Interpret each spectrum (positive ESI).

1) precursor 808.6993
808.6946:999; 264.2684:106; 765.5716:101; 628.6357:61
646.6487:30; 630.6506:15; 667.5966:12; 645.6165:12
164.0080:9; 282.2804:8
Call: Losses from the precursor: C6H10O5 to 646.6487, C6H12O6 to 628.6357. No confident formula. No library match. RT = 8.6 min

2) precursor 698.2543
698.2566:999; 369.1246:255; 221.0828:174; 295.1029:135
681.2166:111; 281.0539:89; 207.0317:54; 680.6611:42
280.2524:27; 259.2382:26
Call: Reads as siloxane background ion. (p = 0.95). RT = 8.6 min

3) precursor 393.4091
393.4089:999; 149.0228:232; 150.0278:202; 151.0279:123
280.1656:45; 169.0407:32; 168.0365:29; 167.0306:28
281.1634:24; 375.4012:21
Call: Ion formula probably C27H53O+. Another ion of the same compound would help confirm this. RT = 8.7 min

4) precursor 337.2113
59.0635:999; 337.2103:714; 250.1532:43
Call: Ion formula probably C18H29N2O4+. Much of the strong signal is not assigned to this ion. RT = 8.7 min

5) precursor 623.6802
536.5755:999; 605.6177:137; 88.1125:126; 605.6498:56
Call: Fragments with one fitting formula: 88.1125 C5H14N+. Formula candidates: C41H87N2O+ (67% of fragment height). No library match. RT = 8.8 min

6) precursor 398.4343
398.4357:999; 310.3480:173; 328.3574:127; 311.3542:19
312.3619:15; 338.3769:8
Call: Ion formula C26H56NO+; adduct and structure open. A better scan would help confirm this. (p = 0.95). RT = 8.9 min.
Fragment ions: m/z 310.3480 C21H44N+ loss of C5H12O; m/z 312.3619 C21H46N+ loss of C5H10O; m/z 328.3574 C21H46NO+ loss of C5H10; m/z 338.3769 C23H48N+ loss of C3H8O; m/z 398.4357 C26H56NO+ (precursor)

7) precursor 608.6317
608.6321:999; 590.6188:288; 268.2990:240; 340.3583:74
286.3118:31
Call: C40H82NO2+; most likely C40H81NO2 as [M+H]+. No structure assigned. Class: Fatty Acyls. (p = 1.00). RT = 8.9 min.
Candidates for C40H81NO2 [M+H]+, with the chance of each: 0.30 N-[(2S,3R)-3-hydroxyoctadecan-2-yl]docosanamide, CCCCCCCCCCCCCCCCCCCCCC(=O)NC(C)C(O)CCCCCCCCCCCCCCC; 0.05 CCCCCCCCCCCCCCCCCCCCCC(=O)NC(CO)CCCCCCCCCCCCCCCC (in silico); 0.65 not listed
Fragment ions: m/z 268.2990 C18H38N+; m/z 286.3118 C18H40NO+; m/z 340.3583 C22H46NO+; m/z 608.6321 C40H82NO2+ (precursor)

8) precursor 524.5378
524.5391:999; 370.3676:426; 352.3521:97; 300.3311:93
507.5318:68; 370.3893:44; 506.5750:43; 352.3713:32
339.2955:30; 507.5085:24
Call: Formula candidates: C34H70NO2+ (31% of fragment height). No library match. RT = 9.0 min

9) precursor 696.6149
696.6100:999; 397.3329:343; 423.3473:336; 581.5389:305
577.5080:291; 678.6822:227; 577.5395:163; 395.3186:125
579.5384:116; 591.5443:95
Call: Ion formula probably C42H82NO6+. (p = 0.61). RT = 9.1 min.
Fragment ions: m/z 395.3186 C24H43O4+; m/z 397.3329 C24H45O4+; m/z 423.3473 C26H47O4+; m/z 577.5080 C36H67NO4+•; m/z 696.6100 C42H82NO6+ (precursor)

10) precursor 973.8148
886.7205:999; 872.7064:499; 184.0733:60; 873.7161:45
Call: Ion formula probably C59H109N2O8+. Another ion of the same compound would help confirm this. (p = 0.52). RT = 9.1 min.
Fragment ions: m/z 872.7064 C54H96O8+•; m/z 873.7161 C54H97O8+; m/z 886.7205 C54H96NO8+ loss of C5H13N

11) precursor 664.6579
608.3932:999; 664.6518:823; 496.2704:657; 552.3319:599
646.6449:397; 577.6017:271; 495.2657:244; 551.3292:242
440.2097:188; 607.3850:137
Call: Ion formula C43H86NO3+; adduct and structure open. RT = 9.2 min

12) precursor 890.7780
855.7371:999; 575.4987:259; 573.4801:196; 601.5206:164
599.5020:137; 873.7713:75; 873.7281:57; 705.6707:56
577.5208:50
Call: Ion formula C55H104NO7+; adduct and structure open. A better scan would help confirm this. RT = 9.2 min

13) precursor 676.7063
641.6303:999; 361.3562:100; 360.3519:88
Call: Reads as inorganic or metal-containing ion. (p = 0.80). RT = 9.3 min

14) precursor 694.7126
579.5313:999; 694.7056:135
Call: Reads as inorganic or metal-containing ion. (p = 0.80). RT = 9.4 min

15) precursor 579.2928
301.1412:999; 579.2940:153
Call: Ion formula probably C32H44NaO8+. A better scan would help confirm this. (p = 0.87). RT = 9.4 min.
Fragment ions: m/z 301.1412 C16H22NaO4+; m/z 579.2940 C32H44NaO8+ (precursor)

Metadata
Source: Mus musculus
Sample: strain: C57BL/6; treatment: high-fat diet plus streptozotocin; time: 16 weeks of age; material: dorsal root ganglia
Title: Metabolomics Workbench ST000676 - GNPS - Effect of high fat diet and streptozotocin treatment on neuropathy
